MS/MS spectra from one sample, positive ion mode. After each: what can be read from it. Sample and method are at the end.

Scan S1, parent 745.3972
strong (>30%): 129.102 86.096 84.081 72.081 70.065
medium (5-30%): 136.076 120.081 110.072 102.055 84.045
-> Fragments with one fitting formula: 129.102 C6H13N2O+, 120.081 C8H10N+, 110.072 C5H8N3+, 102.055 C4H8NO2+, 86.096 C5H12N+, 84.081 C5H10N+, 84.045 C4H6NO+, 72.081 C4H10N+, 70.065 C4H8N+. Commonly read as 120.081 (phenylalanine immonium), 86.096 (leucine or isoleucine immonium), 84.081 (lysine or pipecolate immonium), though other structures fit. Formula candidates: C33H57N6O13+ (score 0.11, explains 97%). tR 3.7 min.

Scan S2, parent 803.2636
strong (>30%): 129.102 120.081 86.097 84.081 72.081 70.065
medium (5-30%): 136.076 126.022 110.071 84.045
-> Fragments with one fitting formula: 136.076 C8H10NO+, 129.102 C6H13N2O+, 120.081 C8H10N+, 110.071 C5H8N3+, 86.097 C5H12N+, 84.081 C5H10N+, 84.045 C4H6NO+, 72.081 C4H10N+, 70.065 C4H8N+. Commonly read as 136.076 (tyrosine immonium), 120.081 (phenylalanine immonium), 110.071 (histidine immonium), though other structures fit. tR 3.8 min.

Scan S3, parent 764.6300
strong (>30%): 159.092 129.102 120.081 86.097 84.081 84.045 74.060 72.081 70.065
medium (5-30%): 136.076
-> Fragments with one fitting formula: 159.092 C10H11N2+, 136.076 C8H10NO+, 129.102 C6H13N2O+, 120.081 C8H10N+, 86.097 C5H12N+, 84.081 C5H10N+, 84.045 C4H6NO+, 74.060 C3H8NO+, 72.081 C4H10N+, 70.065 C4H8N+. Commonly read as 159.092 (tryptophan immonium), 136.076 (tyrosine immonium), 120.081 (phenylalanine immonium), though other structures fit. tR 3.9 min.

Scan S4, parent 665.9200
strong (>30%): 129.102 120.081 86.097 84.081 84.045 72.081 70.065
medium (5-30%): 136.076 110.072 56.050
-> Fragments with one fitting formula: 136.076 C8H10NO+, 129.102 C6H13N2O+, 120.081 C8H10N+, 110.072 C5H8N3+, 86.097 C5H12N+, 84.081 C5H10N+, 84.045 C4H6NO+, 72.081 C4H10N+, 70.065 C4H8N+, 56.050 C3H6N+. Commonly read as 136.076 (tyrosine immonium), 120.081 (phenylalanine immonium), 110.072 (histidine immonium), though other structures fit. tR 4.0 min.

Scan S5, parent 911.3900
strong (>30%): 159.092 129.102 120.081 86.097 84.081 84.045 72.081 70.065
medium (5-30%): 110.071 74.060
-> Fragments with one fitting formula: 159.092 C10H11N2+, 129.102 C6H13N2O+, 120.081 C8H10N+, 110.071 C5H8N3+, 86.097 C5H12N+, 84.081 C5H10N+, 84.045 C4H6NO+, 74.060 C3H8NO+, 72.081 C4H10N+, 70.065 C4H8N+. Commonly read as 159.092 (tryptophan immonium), 120.081 (phenylalanine immonium), 110.071 (histidine immonium), though other structures fit. tR 4.0 min.

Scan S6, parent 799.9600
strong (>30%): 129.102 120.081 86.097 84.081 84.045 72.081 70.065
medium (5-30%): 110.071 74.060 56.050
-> Fragments with one fitting formula: 129.102 C6H13N2O+, 120.081 C8H10N+, 110.071 C5H8N3+, 86.097 C5H12N+, 84.081 C5H10N+, 84.045 C4H6NO+, 74.060 C3H8NO+, 72.081 C4H10N+, 70.065 C4H8N+, 56.050 C3H6N+. Commonly read as 120.081 (phenylalanine immonium), 110.071 (histidine immonium), 86.097 (leucine or isoleucine immonium), though other structures fit. tR 4.2 min.

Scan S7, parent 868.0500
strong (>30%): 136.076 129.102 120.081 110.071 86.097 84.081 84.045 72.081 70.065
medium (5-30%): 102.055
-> Fragments with one fitting formula: 136.076 C8H10NO+, 129.102 C6H13N2O+, 120.081 C8H10N+, 110.071 C5H8N3+, 102.055 C4H8NO2+, 86.097 C5H12N+, 84.081 C5H10N+, 84.045 C4H6NO+, 72.081 C4H10N+, 70.065 C4H8N+. Commonly read as 136.076 (tyrosine immonium), 120.081 (phenylalanine immonium), 110.071 (histidine immonium), though other structures fit. tR 4.5 min.

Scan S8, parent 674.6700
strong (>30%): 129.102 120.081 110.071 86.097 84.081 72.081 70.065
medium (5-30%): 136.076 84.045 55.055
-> Fragments with one fitting formula: 136.076 C8H10NO+, 129.102 C6H13N2O+, 120.081 C8H10N+, 110.071 C5H8N3+, 86.097 C5H12N+, 84.081 C5H10N+, 84.045 C4H6NO+, 72.081 C4H10N+, 70.065 C4H8N+, 55.055 C4H7+. Commonly read as 120.081 (phenylalanine immonium), 110.071 (histidine immonium), 86.097 (leucine or isoleucine immonium), though other structures fit. tR 4.5 min.

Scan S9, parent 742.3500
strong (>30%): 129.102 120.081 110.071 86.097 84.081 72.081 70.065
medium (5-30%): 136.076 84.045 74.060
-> Fragments with one fitting formula: 136.076 C8H10NO+, 129.102 C6H13N2O+, 120.081 C8H10N+, 110.071 C5H8N3+, 86.097 C5H12N+, 84.081 C5H10N+, 84.045 C4H6NO+, 74.060 C3H8NO+, 72.081 C4H10N+, 70.065 C4H8N+. Commonly read as 120.081 (phenylalanine immonium), 110.071 (histidine immonium), 86.097 (leucine or isoleucine immonium), though other structures fit. tR 4.5 min.

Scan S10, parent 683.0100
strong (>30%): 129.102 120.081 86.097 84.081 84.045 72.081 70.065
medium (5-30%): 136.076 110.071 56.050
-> Fragments with one fitting formula: 136.076 C8H10NO+, 129.102 C6H13N2O+, 120.081 C8H10N+, 110.071 C5H8N3+, 86.097 C5H12N+, 84.081 C5H10N+, 84.045 C4H6NO+, 72.081 C4H10N+, 70.065 C4H8N+, 56.050 C3H6N+. Commonly read as 136.076 (tyrosine immonium), 120.081 (phenylalanine immonium), 110.071 (histidine immonium), though other structures fit. tR 4.6 min.

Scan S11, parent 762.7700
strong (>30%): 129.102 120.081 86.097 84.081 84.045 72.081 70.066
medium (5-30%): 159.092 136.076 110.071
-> Fragments with one fitting formula: 159.092 C10H11N2+, 136.076 C8H10NO+, 129.102 C6H13N2O+, 120.081 C8H10N+, 110.071 C5H8N3+, 86.097 C5H12N+, 84.081 C5H10N+, 84.045 C4H6NO+, 72.081 C4H10N+, 70.066 C4H8N+. Commonly read as 159.092 (tryptophan immonium), 136.076 (tyrosine immonium), 120.081 (phenylalanine immonium), though other structures fit. tR 4.8 min.

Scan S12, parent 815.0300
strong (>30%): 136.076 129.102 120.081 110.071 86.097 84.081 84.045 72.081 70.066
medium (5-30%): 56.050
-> Fragments with one fitting formula: 136.076 C8H10NO+, 129.102 C6H13N2O+, 120.081 C8H10N+, 110.071 C5H8N3+, 86.097 C5H12N+, 84.081 C5H10N+, 84.045 C4H6NO+, 72.081 C4H10N+, 70.066 C4H8N+, 56.050 C3H6N+. Commonly read as 136.076 (tyrosine immonium), 120.081 (phenylalanine immonium), 110.071 (histidine immonium), though other structures fit. tR 5.1 min.

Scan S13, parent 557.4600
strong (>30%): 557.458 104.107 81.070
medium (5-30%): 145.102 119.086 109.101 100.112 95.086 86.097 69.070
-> Fragments with one fitting formula: 145.102 C11H13+, 119.086 C9H11+, 109.101 C8H13+, 104.107 C5H14NO+, 100.112 C6H14N+, 95.086 C7H11+, 86.097 C5H12N+, 81.070 C6H9+, 69.070 C5H9+. Commonly read as 104.107 (choline), though other structures fit. tR 6.3 min.

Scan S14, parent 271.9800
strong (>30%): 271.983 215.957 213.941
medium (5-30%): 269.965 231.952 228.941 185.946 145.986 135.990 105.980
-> Likely inorganic or metal-containing ion. (p = 0.80). tR 6.8 min.

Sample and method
Species: Mus musculus
Instrument: Q Exactive
Run details: method: reverse phase C18, positive ESI, Q Exactive; material: duodenum; extract: methanol-water (1:1)
Data set: ABX 3D Mouse Plates 1-16
